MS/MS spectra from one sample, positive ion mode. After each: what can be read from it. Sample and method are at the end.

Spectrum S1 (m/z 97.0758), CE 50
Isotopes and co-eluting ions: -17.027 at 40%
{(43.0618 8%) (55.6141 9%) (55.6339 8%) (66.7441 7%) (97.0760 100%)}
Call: The ion is C5H9N2+. A better scan would help confirm this. tR 373 s.

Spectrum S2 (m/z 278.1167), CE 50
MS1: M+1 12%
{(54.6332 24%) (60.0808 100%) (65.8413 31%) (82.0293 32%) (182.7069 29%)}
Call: Ion formula probably C10H20N3O4S+. (p = 0.83). tR 374 s.
Peaks:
- m/z 60.0808 C3H10N+
- m/z 82.0293 C4H4NO+

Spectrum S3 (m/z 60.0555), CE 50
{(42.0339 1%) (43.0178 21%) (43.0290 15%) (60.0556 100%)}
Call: The ion is CH6N3+. The spectrum may be mixed. tR 374 s.

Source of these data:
Species: Homo sapiens (uninfected)
Acquired on: Thermo Orbitrap Exploris 240
Time: 12 h
Dose: 41 µM
Health: uninfected
Material: red blood cells
Sample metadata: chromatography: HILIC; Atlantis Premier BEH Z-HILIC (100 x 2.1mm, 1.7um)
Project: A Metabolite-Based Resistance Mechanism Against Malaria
